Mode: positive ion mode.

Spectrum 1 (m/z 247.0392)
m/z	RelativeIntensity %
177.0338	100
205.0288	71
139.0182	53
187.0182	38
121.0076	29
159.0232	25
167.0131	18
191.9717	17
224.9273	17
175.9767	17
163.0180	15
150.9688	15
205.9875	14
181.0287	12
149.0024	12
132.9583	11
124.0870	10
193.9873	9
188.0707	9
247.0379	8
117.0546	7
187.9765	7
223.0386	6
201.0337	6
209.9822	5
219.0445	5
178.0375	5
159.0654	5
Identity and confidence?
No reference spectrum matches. No confident formula. Neutral losses: C2H2O to 205.0288, C2H4O2 to 187.0182. Small ions: 117.0546 C5H9O3+. RT = 1.5 min

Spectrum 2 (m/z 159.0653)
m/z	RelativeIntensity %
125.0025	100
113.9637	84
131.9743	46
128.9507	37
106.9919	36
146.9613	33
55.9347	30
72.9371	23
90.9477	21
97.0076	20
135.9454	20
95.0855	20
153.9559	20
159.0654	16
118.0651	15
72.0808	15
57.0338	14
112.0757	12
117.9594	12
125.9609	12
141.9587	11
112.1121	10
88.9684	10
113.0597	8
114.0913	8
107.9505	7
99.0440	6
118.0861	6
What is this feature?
Tentative composition C7H11O4+. This spectrum alone may not be enough to confirm it. Some main peaks are unassigned, so the spectrum may be mixed. RT = 1.2 min

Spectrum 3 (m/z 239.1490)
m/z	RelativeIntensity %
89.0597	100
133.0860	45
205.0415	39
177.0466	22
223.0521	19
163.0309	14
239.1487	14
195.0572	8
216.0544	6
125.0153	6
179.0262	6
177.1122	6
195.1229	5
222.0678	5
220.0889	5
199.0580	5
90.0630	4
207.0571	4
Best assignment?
[M+H]+ of C10H22O6; a weak lead is pentaethylene glycol, OCCOCCOCCOCCOCCO or something close to it. RT = 1.5 min.
Assigned peaks: 89.0597 = C4H9O2+ (C6H14O4 lost); 133.0860 = C6H13O3+ (C4H10O3 lost); 177.1122 = C8H17O4+ (C2H6O2 lost); 195.1229 = C8H19O5+ (C2H4O lost); 239.1487 = precursor
Structure candidates for C10H22O6 [M+H]+, most likely first: pentaethylene glycol, OCCOCCOCCOCCOCCO: 0.47; other: 0.53

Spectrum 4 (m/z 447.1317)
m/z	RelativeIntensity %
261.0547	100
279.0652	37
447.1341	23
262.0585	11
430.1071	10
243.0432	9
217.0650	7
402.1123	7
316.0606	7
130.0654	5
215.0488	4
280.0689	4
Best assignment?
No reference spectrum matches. Ranked ion formulas (unconfirmed): C20H23N4O6S+ (85% of fragment height). Small ions: 130.0654 C9H8N+. RT = 1.3 min

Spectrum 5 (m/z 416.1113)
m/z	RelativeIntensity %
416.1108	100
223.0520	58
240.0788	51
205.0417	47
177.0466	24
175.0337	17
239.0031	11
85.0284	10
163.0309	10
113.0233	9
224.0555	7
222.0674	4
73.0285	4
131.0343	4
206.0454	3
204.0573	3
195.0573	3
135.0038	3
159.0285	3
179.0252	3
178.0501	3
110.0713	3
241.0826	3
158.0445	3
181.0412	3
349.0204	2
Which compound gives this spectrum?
Tentative composition C18H23ClNO8+. Class: Organooxygen compounds. RT = 1.6 min.
Assigned peaks: 73.0285 = C3H5O2+; 85.0284 = C4H5O2+; 113.0233 = C5H5O3+; 131.0343 = C5H7O4+; 158.0445 = C6H8NO4+; 159.0285 = C6H7O5+; 163.0309 = C10H8Cl+; 177.0466 = C11H10Cl+; 179.0252 = C10H8ClO+; 181.0412 = C10H10ClO+; 195.0573 = C11H12ClO+; 204.0573 = C12H11ClN+; 205.0417 = C12H10ClO+; 222.0674 = C12H13ClNO+ (C6H10O7 lost); 223.0520 = C12H12ClO2+ (C6H11NO6 lost); 240.0788 = C12H15ClNO2+ (C6H8O6 lost); 416.1108 = precursor
Structure candidates for C18H22ClNO8 [M+H]+, most likely first: NC1(c2ccccc2Cl)CCCC(OC2OC(C(=O)O)C(O)C(O)C2O)C1=O (in silico): 0.14; other: 0.86

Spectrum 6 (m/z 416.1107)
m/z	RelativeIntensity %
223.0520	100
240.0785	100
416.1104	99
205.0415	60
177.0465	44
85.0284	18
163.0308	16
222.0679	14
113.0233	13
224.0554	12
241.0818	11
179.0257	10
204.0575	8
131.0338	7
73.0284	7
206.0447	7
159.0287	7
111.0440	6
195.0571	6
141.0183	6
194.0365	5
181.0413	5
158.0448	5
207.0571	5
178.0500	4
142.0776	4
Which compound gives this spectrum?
Tentative composition C18H23ClNO8+. Class: Organooxygen compounds. RT = 1.2 min.
Assigned peaks: 73.0284 = C3H5O2+; 85.0284 = C4H5O2+; 111.0440 = C6H7O2+; 113.0233 = C5H5O3+; 131.0338 = C5H7O4+; 141.0183 = C6H5O4+; 158.0448 = C6H8NO4+; 159.0287 = C6H7O5+; 163.0308 = C10H8Cl+; 177.0465 = C11H10Cl+; 179.0257 = C10H8ClO+; 181.0413 = C10H10ClO+; 194.0365 = C10H9ClNO+; 195.0571 = C11H12ClO+; 204.0575 = C12H11ClN+; 205.0415 = C12H10ClO+; 207.0571 = C12H12ClO+; 222.0679 = C12H13ClNO+ (C6H10O7 lost); 223.0520 = C12H12ClO2+ (C6H11NO6 lost); 240.0785 = C12H15ClNO2+ (C6H8O6 lost); 416.1104 = precursor
Structure candidates for C18H22ClNO8 [M+H]+, most likely first: NC1(c2ccccc2Cl)CCCC(OC2OC(C(=O)O)C(O)C(O)C2O)C1=O (in silico): 0.14; other: 0.86

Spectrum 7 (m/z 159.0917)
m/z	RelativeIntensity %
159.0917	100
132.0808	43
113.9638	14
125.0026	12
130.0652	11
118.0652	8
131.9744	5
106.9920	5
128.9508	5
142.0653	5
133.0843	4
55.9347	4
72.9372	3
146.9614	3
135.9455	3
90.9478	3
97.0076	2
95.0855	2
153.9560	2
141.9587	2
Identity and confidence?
Ion formula C10H11N2+; adduct and structure open. This scan alone may not settle the call. RT = 1.3 min.
Assigned peaks: 118.0652 = C8H8N+ (C2H3N lost); 130.0652 = C9H8N+ (CH3N lost); 132.0808 = C9H10N+ (HCN lost); 142.0653 = C10H8N+ (NH3 lost); 159.0917 = precursor

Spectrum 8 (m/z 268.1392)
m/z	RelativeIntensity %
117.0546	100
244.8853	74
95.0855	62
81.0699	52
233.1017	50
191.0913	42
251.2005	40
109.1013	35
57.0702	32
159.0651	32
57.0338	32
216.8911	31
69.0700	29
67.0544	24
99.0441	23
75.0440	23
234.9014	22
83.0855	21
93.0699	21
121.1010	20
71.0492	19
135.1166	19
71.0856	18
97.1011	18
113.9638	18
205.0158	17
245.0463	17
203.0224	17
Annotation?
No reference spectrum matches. No confident formula. Neutral losses: H2O + NH3 to 233.1017. Small ions: 117.0546 C5H9O3+, 75.0440 C3H7O2+, 71.0856 C5H11+, 71.0492 C4H7O+, 69.0700 C5H9+, 67.0544 C5H7+, 57.0702 C4H9+, 57.0338 C3H5O+. RT = 1.2 min

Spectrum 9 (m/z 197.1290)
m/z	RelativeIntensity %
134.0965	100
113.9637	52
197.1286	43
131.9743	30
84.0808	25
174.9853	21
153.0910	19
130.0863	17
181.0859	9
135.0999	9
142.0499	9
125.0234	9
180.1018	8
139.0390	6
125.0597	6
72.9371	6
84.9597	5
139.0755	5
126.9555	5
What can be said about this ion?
Tentatively alpha-Amino-1H-pyrrole-1-hexanoic acid, NC(CCCCn1cccc1)C(=O)O (C10H16N2O2, [M+H]+). RT = 1.3 min.
Assigned peaks: 84.0808 = C5H10N+ (C5H7NO2 lost); 125.0597 = C7H9O2+ (C3H8N2 lost); 130.0863 = C6H12NO2+ (C4H5N lost); 134.0965 = C9H12N+ (CH5NO2 lost); 139.0755 = C8H11O2+ (C2H6N2 lost); 153.0910 = C9H13O2+ (CH4N2 lost); 180.1018 = C10H14NO2+ (NH3 lost); 197.1286 = precursor
Structure candidates for C10H16N2O2 [M+H]+, most likely first: alpha-Amino-1H-pyrrole-1-hexanoic acid, NC(CCCCn1cccc1)C(=O)O: 0.51; other: 0.49

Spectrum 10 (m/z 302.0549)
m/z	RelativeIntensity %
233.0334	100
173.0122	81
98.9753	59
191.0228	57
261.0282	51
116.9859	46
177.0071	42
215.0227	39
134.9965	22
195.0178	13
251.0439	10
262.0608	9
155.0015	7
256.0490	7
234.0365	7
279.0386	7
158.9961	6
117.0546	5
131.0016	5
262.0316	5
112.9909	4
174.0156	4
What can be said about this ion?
Likely metal adduct ion. RT = 1.5 min

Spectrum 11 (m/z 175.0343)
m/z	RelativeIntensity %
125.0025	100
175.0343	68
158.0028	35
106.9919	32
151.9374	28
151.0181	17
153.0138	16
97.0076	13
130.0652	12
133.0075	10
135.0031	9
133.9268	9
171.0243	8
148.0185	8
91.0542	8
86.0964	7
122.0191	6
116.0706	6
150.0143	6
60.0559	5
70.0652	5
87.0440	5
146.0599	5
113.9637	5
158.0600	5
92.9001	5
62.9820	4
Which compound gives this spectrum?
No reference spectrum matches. No confident formula. RT = 1.4 min

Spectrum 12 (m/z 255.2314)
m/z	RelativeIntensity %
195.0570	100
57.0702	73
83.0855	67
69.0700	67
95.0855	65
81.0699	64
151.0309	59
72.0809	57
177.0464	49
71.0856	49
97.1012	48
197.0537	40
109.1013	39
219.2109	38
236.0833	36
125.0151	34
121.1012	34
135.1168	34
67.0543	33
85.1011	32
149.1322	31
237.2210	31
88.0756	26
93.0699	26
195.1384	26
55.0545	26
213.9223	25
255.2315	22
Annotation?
Ion formula C16H31O2+; adduct and structure open. RT = 1.1 min.
Assigned peaks: 55.0545 = C4H7+; 57.0702 = C4H9+ (C12H22O2 lost); 67.0543 = C5H7+ (C11H24O2 lost); 69.0700 = C5H9+ (C11H22O2 lost); 71.0856 = C5H11+ (C11H20O2 lost); 81.0699 = C6H9+ (C10H22O2 lost); 83.0855 = C6H11+ (C10H20O2 lost); 85.1011 = C6H13+ (C10H18O2 lost); 93.0699 = C7H9+ (C9H22O2 lost); 95.0855 = C7H11+ (C9H20O2 lost); 97.1012 = C7H13+ (C9H18O2 lost); 109.1013 = C8H13+ (C8H18O2 lost); 121.1012 = C9H13+ (C7H18O2 lost); 135.1168 = C10H15+ (C6H16O2 lost); 219.2109 = C16H27+ (2 H2O lost); 237.2210 = C16H29O+ (H2O lost); 255.2315 = precursor

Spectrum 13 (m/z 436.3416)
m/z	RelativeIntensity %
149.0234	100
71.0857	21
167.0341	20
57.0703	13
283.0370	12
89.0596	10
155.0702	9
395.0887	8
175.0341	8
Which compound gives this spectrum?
Likely formula C26H42O4 ([M+NH4]+, ion C26H46NO4+). Class: Benzene and substituted derivatives. RT = 1.4 min.
Assigned peaks: 57.0703 = C4H9+; 71.0857 = C5H11+; 149.0234 = C8H5O3+; 155.0702 = C8H11O3+; 167.0341 = C8H7O4+
Structure candidates for C26H42O4 [M+NH4]+, most likely first: Dinonyl phthalate, CCCCCCCCCOC(=O)c1ccccc1C(=O)OCCCCCCCCC: 0.11; Octyl decyl phthalate, CCCCCCCCCCOC(=O)c1ccccc1C(=O)OCCCCCCCC: 0.05; 1-O-heptyl 2-O-undecyl benzene-1,2-dicarboxylate, CCCCCCCCCCCOC(=O)c1ccccc1C(=O)OCCCCCCC: 0.04; bis(2-ethylheptyl) benzene-1,2-dicarboxylate, CCCCCC(CC)COC(=O)c1ccccc1C(=O)OCC(CC)CCCCC: 0.03; other: 0.77

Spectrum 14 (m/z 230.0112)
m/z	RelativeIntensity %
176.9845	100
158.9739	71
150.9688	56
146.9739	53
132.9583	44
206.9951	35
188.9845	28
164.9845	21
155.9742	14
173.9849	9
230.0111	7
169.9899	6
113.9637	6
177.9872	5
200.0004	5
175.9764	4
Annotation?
Likely inorganic or metal-containing ion. RT = 1.5 min

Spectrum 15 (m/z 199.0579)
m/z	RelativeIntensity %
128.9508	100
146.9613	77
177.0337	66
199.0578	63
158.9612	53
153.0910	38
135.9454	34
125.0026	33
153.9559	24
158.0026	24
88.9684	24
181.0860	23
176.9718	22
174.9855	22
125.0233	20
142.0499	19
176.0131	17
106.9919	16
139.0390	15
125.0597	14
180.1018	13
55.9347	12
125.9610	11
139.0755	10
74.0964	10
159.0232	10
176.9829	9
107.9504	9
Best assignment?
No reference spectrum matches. No confident formula. Small ions: 142.0499 C6H8NO3+, 125.0233 C6H5O3+. RT = 1.5 min

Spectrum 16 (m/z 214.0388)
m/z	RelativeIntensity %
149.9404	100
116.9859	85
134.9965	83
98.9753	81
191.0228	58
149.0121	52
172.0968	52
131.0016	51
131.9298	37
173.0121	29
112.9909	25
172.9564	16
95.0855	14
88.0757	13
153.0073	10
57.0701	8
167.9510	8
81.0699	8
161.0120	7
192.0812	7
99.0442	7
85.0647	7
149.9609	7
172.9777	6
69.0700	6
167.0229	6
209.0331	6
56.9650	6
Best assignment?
Likely calcium adduct ion: CaC7H12NO4+. RT = 1.5 min

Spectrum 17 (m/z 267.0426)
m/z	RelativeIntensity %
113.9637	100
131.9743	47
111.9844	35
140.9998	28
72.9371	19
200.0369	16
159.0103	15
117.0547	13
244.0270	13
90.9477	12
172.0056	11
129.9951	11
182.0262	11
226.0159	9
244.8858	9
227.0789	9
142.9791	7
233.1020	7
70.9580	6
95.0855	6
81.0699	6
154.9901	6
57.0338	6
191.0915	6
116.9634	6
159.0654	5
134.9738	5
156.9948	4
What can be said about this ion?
Likely iron adduct ion: FeC10H15N2O3+. RT = 1.4 min

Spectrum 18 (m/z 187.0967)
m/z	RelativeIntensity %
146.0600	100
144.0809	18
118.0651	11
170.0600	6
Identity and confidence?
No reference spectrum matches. No confident formula. Small ions: 144.0809 C10H10N+, 118.0651 C8H8N+. RT = 1.3 min

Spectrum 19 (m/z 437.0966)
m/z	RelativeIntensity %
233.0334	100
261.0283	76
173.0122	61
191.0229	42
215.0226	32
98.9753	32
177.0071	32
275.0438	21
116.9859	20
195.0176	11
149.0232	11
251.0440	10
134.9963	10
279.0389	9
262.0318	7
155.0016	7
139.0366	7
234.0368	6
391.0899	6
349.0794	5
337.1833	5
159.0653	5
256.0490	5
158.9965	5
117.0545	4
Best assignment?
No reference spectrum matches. No confident formula. Neutral losses: C6H10O5 to 275.0438. Small ions: 159.0653 C7H11O4+. RT = 1.5 min

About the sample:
Organism or sample type: Baboon
Instrument: Q Exactive
Preparation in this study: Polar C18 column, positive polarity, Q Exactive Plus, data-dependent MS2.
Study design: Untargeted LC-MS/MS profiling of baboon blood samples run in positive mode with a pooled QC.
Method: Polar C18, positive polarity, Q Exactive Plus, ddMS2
Material: blood
Data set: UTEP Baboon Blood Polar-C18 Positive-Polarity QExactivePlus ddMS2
